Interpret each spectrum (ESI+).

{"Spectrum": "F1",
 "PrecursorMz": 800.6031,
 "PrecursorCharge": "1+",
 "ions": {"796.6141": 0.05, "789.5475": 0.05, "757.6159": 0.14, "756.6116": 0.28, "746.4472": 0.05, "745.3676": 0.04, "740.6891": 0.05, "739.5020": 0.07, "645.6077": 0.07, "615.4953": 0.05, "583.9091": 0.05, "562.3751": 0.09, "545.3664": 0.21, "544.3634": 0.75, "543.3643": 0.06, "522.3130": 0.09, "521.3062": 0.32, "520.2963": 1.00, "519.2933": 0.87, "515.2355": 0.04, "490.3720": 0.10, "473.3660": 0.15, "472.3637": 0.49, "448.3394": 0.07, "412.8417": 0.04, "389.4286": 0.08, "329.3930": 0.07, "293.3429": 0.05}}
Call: Tentative composition C48H82NO8+. RT = 33.5 min

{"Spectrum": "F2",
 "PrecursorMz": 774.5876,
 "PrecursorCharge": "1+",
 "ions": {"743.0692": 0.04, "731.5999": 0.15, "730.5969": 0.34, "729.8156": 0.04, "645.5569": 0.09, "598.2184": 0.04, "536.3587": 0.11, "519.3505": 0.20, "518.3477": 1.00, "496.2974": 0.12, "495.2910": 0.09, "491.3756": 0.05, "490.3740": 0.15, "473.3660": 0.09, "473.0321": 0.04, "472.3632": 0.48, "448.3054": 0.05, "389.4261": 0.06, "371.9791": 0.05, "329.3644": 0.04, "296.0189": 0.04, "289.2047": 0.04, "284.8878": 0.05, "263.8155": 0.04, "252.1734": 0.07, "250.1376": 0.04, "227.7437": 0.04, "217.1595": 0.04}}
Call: Tentative composition C46H80NO8+. RT = 33.6 min.
Annotated peaks: 217.1595: C15H21O+; 448.3054: C26H42NO5+; 472.3632: C26H50NO6+; 490.3740: C26H52NO7+; 518.3477: C30H48NO6+; 536.3587: C30H50NO7+; 730.5969: C45H80NO6+ (loss of CO2)

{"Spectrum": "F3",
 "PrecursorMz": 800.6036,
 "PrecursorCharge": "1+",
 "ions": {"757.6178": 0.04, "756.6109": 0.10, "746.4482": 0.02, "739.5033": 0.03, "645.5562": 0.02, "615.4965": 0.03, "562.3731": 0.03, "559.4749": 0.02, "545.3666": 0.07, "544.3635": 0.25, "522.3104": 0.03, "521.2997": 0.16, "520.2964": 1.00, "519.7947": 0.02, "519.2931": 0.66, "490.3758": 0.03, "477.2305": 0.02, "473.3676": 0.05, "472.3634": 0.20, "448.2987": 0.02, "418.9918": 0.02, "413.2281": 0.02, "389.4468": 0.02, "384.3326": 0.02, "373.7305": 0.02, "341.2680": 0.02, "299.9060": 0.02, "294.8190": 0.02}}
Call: Tentative composition C48H82NO8+. RT = 33.7 min

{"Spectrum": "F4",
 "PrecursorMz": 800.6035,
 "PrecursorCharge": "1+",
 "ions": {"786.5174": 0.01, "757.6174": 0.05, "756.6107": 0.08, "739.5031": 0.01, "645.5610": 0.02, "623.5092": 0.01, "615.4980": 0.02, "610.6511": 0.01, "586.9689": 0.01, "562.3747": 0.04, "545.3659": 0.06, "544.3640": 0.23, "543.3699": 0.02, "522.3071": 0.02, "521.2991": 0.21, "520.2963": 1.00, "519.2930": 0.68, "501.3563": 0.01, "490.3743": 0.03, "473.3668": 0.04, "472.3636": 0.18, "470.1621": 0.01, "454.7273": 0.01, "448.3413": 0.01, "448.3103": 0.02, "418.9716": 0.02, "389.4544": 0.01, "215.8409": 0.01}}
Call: Tentative composition C48H82NO8+. RT = 33.8 min

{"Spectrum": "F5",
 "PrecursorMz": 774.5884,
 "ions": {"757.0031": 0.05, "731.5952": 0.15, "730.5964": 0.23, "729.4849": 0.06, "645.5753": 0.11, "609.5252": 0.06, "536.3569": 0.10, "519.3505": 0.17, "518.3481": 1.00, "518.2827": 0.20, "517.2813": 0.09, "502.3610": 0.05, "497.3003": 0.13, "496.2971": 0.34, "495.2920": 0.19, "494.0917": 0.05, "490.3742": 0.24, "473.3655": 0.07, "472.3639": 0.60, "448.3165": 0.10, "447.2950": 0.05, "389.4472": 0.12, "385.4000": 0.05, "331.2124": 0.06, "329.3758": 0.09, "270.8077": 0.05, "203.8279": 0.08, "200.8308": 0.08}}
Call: Tentative composition C46H80NO8+. RT = 33.8 min.
Annotated peaks: 331.2124: C17H31O6+; 447.2950: C23H43O8+; 472.3639: C26H50NO6+; 490.3742: C26H52NO7+; 518.3481: C30H48NO6+; 536.3569: C30H50NO7+; 609.5252: C41H69O3+; 730.5964: C45H80NO6+ (loss of CO2)

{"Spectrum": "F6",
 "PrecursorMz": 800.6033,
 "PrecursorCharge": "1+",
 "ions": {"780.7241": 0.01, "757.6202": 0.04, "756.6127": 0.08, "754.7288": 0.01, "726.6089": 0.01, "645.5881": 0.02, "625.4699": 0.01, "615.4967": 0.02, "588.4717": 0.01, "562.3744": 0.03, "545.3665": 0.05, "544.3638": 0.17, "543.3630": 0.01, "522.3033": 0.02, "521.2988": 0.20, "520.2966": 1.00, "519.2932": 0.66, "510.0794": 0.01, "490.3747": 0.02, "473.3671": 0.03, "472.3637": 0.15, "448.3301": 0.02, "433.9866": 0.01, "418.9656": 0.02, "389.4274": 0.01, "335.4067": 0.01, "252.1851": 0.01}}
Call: Tentative composition C48H82NO8+. RT = 33.8 min

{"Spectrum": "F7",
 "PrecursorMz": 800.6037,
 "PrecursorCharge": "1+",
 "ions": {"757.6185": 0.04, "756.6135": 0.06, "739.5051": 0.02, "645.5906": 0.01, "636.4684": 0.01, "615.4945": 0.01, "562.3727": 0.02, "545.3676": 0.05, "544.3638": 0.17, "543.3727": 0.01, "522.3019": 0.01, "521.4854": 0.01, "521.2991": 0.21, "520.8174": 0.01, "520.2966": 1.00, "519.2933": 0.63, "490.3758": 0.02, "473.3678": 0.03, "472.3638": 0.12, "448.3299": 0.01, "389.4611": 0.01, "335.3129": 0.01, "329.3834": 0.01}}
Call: Tentative composition C48H82NO8+. RT = 33.9 min

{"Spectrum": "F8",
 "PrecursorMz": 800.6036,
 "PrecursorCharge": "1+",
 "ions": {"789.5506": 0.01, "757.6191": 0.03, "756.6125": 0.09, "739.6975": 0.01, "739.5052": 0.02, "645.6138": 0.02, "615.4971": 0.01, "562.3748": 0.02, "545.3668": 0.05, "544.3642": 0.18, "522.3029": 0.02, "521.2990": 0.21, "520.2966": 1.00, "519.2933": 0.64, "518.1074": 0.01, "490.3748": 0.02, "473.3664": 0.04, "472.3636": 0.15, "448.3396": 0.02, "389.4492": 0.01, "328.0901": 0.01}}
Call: Tentative composition C48H82NO8+. RT = 34.0 min

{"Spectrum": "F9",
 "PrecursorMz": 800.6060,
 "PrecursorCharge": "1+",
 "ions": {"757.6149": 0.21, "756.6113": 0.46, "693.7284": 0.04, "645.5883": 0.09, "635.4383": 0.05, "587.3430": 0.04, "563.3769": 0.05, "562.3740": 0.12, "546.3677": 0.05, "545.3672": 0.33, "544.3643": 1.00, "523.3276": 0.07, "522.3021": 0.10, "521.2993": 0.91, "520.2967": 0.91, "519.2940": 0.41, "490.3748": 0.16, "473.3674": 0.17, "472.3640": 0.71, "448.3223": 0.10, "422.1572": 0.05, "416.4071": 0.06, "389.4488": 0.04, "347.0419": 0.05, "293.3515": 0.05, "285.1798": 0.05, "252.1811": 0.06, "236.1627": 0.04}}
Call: Ion C48H82NO8+, likely [M+H]+ of C48H81NO8; structure open. RT = 34.1 min.
Annotated peaks: 252.1811: C11H26NO5+; 472.3640: C26H50NO6+; 490.3748: C26H52NO7+; 519.2940: C29H43O8+; 521.2993: C28H43NO8+•; 523.3276: C29H47O8+; 544.3643: C32H50NO6+; 562.3740: C32H52NO7+

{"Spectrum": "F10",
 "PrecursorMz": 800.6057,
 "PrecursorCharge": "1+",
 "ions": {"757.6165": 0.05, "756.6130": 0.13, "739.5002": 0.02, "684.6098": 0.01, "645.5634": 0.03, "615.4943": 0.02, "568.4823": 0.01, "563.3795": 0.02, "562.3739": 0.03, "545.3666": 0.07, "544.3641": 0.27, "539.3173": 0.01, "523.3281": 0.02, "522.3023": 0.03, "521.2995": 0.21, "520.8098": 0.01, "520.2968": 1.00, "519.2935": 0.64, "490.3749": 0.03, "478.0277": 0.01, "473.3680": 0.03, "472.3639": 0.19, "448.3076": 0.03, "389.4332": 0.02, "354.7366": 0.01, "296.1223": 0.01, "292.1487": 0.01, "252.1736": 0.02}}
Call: Tentative composition C48H82NO8+. RT = 34.2 min

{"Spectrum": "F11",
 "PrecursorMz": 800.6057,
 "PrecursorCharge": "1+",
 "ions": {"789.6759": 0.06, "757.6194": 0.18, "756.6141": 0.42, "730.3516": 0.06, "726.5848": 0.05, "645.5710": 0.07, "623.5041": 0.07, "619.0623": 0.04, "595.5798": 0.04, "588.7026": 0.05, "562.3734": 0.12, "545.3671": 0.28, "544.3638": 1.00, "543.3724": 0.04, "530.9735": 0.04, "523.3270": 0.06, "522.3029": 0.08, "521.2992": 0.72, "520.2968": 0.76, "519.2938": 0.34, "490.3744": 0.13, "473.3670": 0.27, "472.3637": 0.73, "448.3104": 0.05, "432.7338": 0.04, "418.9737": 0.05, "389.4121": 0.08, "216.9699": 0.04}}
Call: Ion C48H82NO8+, likely [M+H]+ of C48H81NO8; structure open. A better scan would help confirm this. RT = 34.2 min.
Annotated peaks: 472.3637: C26H50NO6+; 490.3744: C26H52NO7+; 519.2938: C29H43O8+; 521.2992: C28H43NO8+•; 523.3270: C29H47O8+; 544.3638: C32H50NO6+; 562.3734: C32H52NO7+; 595.5798: C42H75O+; 623.5041: C41H67O4+; 756.6141: C47H82NO6+ (loss of CO2)

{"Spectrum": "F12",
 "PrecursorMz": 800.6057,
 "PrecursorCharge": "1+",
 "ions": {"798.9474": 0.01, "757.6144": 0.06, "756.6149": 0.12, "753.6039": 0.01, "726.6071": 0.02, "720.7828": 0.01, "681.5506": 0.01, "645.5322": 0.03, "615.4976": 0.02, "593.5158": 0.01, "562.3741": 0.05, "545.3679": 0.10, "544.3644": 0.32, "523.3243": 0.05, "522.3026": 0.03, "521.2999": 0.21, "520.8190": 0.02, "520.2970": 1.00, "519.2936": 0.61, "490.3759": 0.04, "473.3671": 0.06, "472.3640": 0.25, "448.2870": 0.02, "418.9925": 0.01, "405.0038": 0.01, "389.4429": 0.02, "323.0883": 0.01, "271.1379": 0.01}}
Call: Tentative composition C48H82NO8+. RT = 34.3 min

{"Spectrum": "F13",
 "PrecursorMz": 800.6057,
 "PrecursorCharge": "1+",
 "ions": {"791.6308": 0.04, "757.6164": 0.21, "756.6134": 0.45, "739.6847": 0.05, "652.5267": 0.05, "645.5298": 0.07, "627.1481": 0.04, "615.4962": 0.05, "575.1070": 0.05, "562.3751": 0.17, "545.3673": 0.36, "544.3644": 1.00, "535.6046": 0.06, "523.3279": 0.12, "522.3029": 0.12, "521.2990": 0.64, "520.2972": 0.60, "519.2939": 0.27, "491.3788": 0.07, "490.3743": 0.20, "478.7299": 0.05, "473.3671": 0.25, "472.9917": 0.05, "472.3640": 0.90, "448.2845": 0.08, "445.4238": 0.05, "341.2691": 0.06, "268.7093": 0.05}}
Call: Ion C48H82NO8+, likely [M+H]+ of C48H81NO8; structure open. A better scan would help confirm this. RT = 34.3 min.
Annotated peaks: 341.2691: C20H37O4+; 445.4238: C27H57O4+; 472.3640: C26H50NO6+; 490.3743: C26H52NO7+; 519.2939: C29H43O8+; 521.2990: C28H43NO8+•; 523.3279: C29H47O8+; 544.3644: C32H50NO6+; 562.3751: C32H52NO7+; 645.5298: C37H73O8+; 756.6134: C47H82NO6+ (loss of CO2)

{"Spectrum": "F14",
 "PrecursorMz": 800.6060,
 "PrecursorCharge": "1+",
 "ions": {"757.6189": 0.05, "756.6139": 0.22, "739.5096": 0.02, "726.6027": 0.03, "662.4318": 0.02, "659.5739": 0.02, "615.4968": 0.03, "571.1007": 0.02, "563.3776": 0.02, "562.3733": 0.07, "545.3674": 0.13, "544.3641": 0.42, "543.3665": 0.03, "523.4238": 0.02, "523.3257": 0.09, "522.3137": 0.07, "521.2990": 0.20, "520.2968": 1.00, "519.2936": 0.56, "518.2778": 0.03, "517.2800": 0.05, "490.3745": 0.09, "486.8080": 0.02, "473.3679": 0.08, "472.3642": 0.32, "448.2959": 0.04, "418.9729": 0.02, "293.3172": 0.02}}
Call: Tentative composition C48H82NO8+. RT = 34.4 min

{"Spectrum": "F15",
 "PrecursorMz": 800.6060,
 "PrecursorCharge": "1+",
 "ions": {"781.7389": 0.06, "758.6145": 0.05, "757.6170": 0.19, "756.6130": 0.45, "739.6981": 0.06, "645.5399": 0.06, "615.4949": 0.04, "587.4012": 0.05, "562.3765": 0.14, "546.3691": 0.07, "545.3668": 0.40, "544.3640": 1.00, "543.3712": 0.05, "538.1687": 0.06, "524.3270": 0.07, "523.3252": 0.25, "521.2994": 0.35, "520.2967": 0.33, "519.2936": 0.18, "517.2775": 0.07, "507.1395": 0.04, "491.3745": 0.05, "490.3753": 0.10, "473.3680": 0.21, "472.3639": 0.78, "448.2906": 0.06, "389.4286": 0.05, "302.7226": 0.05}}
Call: Ion C48H82NO8+, likely [M+H]+ of C48H81NO8; structure open. A better scan would help confirm this. RT = 34.4 min.
Annotated peaks: 448.2906: C22H42NO8+; 472.3639: C26H50NO6+; 521.2994: C28H43NO8+•; 523.3252: C29H47O8+; 544.3640: C32H50NO6+; 756.6130: C47H82NO6+ (loss of CO2)

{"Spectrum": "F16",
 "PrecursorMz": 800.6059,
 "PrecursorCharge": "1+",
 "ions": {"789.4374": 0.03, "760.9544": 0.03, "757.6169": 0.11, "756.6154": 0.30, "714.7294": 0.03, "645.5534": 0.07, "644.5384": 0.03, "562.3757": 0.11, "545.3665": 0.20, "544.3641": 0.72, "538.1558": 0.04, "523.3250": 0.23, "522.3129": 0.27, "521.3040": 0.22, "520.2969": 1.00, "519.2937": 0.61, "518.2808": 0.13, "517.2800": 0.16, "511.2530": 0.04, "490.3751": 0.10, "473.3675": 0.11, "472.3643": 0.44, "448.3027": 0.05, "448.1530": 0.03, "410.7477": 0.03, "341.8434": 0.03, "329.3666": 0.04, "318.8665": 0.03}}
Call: Tentative composition C48H82NO8+. RT = 34.5 min.
Annotated peaks: 472.3643: C26H50NO6+; 490.3751: C26H52NO7+; 517.2800: C29H41O8+; 519.2937: C29H43O8+; 523.3250: C29H47O8+; 544.3641: C32H50NO6+; 756.6154: C47H82NO6+ (loss of CO2)

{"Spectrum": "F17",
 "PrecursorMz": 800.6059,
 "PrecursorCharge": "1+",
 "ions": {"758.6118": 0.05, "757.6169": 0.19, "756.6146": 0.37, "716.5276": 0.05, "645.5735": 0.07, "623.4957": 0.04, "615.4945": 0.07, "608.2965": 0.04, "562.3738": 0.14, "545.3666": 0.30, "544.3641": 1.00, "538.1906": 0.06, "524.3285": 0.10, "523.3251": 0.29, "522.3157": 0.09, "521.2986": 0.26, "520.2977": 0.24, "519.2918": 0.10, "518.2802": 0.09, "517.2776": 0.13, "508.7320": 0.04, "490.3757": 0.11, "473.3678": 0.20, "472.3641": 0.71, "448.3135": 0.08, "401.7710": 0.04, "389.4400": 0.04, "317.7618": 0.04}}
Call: Ion C48H82NO8+, likely [M+H]+ of C48H81NO8; structure open. A better scan would help confirm this. RT = 34.5 min.
Annotated peaks: 472.3641: C26H50NO6+; 521.2986: C28H43NO8+•; 523.3251: C29H47O8+; 544.3641: C32H50NO6+; 562.3738: C32H52NO7+; 756.6146: C47H82NO6+ (loss of CO2)

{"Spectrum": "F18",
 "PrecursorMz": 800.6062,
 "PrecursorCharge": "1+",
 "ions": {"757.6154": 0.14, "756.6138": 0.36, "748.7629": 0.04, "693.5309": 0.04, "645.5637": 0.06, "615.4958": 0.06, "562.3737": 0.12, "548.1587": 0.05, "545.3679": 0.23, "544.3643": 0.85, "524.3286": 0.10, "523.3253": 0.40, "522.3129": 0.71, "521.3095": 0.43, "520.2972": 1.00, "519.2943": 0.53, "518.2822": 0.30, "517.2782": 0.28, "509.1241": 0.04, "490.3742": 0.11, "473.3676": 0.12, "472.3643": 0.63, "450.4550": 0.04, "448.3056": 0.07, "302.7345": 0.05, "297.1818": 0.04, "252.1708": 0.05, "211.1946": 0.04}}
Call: Tentative composition C48H82NO8+. RT = 34.5 min.
Annotated peaks: 448.3056: C26H42NO5+; 472.3643: C26H50NO6+; 490.3742: C26H52NO7+; 517.2782: C29H41O8+; 519.2943: C29H43O8+; 521.3095: C29H45O8+; 523.3253: C29H47O8+; 544.3643: C32H50NO6+; 562.3737: C32H52NO7+; 756.6138: C47H82NO6+ (loss of CO2)

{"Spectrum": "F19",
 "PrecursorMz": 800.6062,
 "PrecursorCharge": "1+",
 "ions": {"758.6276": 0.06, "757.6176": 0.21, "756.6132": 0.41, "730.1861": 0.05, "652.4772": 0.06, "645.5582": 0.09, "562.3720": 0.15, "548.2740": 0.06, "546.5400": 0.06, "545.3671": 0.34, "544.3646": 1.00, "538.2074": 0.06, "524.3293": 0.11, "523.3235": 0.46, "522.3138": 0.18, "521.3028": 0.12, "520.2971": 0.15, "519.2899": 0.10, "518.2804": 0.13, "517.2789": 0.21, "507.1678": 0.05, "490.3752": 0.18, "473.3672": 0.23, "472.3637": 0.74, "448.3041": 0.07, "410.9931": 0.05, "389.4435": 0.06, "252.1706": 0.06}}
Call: Ion C48H82NO8+, likely [M+H]+ of C48H81NO8; structure open. A better scan would help confirm this. RT = 34.6 min.
Annotated peaks: 472.3637: C26H50NO6+; 490.3752: C26H52NO7+; 517.2789: C29H41O8+; 544.3646: C32H50NO6+; 652.4772: C37H66NO8+; 756.6132: C47H82NO6+ (loss of CO2)

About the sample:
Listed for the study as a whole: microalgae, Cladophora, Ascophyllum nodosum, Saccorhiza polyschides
Instrument: LTQ Orbitrap
Preparation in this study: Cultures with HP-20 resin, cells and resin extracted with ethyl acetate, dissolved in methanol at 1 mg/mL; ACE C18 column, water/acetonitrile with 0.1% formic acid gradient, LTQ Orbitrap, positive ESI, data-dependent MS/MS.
Strain: CCAP 927-19
Extract: ethyl acetate
Material: microalgal culture extract
Data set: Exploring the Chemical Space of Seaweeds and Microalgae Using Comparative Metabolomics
